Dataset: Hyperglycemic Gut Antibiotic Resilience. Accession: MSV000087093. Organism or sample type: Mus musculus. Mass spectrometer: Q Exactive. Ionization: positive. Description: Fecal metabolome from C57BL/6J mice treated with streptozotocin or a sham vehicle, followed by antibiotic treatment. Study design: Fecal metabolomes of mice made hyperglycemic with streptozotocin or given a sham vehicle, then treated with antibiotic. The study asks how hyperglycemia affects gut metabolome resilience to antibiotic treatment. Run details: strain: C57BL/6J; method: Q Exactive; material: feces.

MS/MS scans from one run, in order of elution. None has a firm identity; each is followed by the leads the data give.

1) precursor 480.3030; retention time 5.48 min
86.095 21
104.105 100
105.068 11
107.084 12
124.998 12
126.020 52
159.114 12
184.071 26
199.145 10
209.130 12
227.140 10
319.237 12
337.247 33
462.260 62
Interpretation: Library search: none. Formula: undetermined.

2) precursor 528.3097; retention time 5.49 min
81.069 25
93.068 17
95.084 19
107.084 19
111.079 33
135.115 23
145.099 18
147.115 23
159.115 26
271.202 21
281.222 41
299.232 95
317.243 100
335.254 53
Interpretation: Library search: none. Formula: undetermined.

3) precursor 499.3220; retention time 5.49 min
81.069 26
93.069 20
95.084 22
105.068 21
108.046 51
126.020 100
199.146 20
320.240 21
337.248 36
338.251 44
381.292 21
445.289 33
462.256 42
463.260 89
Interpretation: [M+NH4]+ of C26H43NO5S, probably CC(CCC(=O)NCCS(=O)(=O)O)C1CCC2C3CC=C4CC(O)CCC4(C)C3CCC12C.

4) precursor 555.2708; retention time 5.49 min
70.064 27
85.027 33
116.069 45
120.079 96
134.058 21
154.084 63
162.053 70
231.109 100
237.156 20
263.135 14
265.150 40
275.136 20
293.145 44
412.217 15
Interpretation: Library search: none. Formula: undetermined. By mass alone: 70.064 C4H8N+. Possible markers: 70.064 (proline immonium).

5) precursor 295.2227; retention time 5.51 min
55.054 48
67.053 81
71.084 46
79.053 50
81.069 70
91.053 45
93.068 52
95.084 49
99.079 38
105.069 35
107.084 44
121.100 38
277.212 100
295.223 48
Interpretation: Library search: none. Formula: undetermined. Precursor loses H2O to 277.212. By mass alone: 67.053 C5H7+, 55.054 C4H7+.

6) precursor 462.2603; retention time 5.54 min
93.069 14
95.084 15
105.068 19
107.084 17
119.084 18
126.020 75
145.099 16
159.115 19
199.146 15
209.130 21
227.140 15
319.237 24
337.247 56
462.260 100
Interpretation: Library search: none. Formula: undetermined.

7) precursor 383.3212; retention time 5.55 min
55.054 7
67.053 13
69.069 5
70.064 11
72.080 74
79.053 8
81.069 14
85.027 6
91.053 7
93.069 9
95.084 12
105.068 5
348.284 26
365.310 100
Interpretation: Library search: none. Formula: undetermined. Precursor loses H2O to 365.310, H2O + NH3 to 348.284. By mass alone: 72.080 C4H10N+, 70.064 C4H8N+, 69.069 C5H9+, 67.053 C5H7+, 55.054 C4H7+.

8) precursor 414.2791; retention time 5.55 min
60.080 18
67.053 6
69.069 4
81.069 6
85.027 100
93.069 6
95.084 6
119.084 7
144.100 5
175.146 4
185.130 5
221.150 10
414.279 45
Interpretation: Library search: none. Formula: undetermined. By mass alone: 67.053 C5H7+, 60.080 C3H10N+.

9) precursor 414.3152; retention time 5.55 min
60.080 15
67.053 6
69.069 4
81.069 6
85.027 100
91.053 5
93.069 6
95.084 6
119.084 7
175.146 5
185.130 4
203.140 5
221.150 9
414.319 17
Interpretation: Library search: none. Formula: undetermined. By mass alone: 67.053 C5H7+, 60.080 C3H10N+.

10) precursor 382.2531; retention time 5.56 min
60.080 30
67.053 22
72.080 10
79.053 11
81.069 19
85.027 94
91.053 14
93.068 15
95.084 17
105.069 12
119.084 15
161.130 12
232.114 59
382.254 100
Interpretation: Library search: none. Formula: undetermined. By mass alone: 72.080 C4H10N+, 67.053 C5H7+, 60.080 C3H10N+.

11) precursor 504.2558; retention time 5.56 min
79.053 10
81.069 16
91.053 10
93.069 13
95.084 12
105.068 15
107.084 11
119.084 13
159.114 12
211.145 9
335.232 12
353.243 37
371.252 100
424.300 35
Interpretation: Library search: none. Formula: undetermined. Precursor loses SO3 to 424.300.

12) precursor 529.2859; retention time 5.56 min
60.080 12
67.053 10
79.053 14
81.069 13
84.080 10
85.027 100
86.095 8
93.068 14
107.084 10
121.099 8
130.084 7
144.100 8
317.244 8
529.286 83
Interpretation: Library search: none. Formula: undetermined. By mass alone: 60.080 C3H10N+.

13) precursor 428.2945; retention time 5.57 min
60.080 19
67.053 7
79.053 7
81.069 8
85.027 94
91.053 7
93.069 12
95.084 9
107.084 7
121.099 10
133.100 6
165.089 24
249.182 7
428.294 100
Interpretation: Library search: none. Formula: undetermined. By mass alone: 67.053 C5H7+, 60.080 C3H10N+.

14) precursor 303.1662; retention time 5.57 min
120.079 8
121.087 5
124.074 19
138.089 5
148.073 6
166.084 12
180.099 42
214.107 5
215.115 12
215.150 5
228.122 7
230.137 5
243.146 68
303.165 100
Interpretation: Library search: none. Tentative formulas, best first: C12H23N4O5+ (88% of fragment height). Precursor loses C2H4O2 to 243.146. By mass alone: 121.087 C5H13O3+.

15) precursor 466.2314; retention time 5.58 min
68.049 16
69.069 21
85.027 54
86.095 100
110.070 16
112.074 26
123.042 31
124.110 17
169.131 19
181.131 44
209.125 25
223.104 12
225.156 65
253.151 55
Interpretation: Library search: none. Formula: undetermined. By mass alone: 69.069 C5H9+, 68.049 C4H6N+.

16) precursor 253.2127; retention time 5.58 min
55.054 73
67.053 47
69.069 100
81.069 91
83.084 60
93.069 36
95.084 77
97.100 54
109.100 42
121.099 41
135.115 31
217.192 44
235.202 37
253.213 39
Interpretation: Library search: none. Formula: undetermined. Precursor loses H2O to 235.202, 2 H2O to 217.192.

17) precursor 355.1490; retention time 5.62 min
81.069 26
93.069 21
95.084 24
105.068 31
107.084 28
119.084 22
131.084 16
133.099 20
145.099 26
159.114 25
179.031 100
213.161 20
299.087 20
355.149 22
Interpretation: Tentative composition C16H23N2O7+. This spectrum alone may not be enough to confirm it.

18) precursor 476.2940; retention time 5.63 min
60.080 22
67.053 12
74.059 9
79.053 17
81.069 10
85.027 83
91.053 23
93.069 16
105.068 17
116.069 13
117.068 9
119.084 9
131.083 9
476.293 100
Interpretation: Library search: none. Formula: undetermined. By mass alone: 74.059 C3H8NO+, 67.053 C5H7+, 60.080 C3H10N+.

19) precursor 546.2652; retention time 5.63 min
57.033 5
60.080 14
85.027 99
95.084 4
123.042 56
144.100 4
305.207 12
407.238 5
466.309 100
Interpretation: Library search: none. Formula: undetermined. Precursor loses SO3 to 466.309. By mass alone: 60.080 C3H10N+.

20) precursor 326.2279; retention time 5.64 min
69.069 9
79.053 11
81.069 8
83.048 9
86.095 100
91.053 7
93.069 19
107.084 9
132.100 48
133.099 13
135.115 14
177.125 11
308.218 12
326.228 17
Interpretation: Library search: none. Formula: undetermined. Precursor loses H2O to 308.218. By mass alone: 69.069 C5H9+.

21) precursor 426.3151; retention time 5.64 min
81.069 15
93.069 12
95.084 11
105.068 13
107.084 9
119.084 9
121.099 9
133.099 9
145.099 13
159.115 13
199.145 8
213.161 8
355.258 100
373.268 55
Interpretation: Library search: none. Formula: undetermined.

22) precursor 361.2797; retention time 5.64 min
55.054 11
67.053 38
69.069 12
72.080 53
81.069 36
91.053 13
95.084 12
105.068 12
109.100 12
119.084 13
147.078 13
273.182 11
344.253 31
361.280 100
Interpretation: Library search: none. Formula: undetermined. Precursor loses NH3 to 344.253. By mass alone: 72.080 C4H10N+, 69.069 C5H9+, 55.054 C4H7+.

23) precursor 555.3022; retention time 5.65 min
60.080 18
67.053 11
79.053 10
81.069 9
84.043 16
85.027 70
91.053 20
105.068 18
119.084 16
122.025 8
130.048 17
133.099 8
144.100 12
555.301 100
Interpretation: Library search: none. Formula: undetermined. By mass alone: 67.053 C5H7+, 60.080 C3H10N+.

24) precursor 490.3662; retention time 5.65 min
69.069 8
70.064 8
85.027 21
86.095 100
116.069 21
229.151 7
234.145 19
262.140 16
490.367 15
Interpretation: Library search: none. Formula: undetermined. By mass alone: 70.064 C4H8N+, 69.069 C5H9+.

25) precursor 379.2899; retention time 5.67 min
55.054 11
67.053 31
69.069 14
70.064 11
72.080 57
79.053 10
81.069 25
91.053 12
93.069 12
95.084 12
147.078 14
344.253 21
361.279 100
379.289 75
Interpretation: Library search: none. Formula: undetermined. Precursor loses H2O to 361.279, H2O + NH3 to 344.253. By mass alone: 72.080 C4H10N+, 70.064 C4H8N+, 69.069 C5H9+, 67.053 C5H7+, 55.054 C4H7+.

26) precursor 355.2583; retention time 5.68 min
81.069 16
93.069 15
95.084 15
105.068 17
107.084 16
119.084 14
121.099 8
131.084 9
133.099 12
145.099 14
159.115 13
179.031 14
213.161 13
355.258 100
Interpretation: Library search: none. Formula: undetermined.

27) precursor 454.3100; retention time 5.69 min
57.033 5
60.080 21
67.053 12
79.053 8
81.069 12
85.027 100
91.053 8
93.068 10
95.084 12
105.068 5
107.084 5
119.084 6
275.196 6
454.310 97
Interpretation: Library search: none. Formula: undetermined. By mass alone: 67.053 C5H7+, 60.080 C3H10N+, 57.033 C3H5O+.

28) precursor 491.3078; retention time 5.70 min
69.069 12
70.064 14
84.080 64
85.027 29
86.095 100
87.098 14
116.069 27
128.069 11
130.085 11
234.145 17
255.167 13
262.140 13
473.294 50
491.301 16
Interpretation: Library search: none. Formula: undetermined. By mass alone: 70.064 C4H8N+, 69.069 C5H9+.

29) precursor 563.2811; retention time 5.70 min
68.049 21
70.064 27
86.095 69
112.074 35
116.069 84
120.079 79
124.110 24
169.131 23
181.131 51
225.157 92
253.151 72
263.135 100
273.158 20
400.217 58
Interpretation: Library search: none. Formula: undetermined. By mass alone: 70.064 C4H8N+, 68.049 C4H6N+. Possible markers: 70.064 (proline immonium).
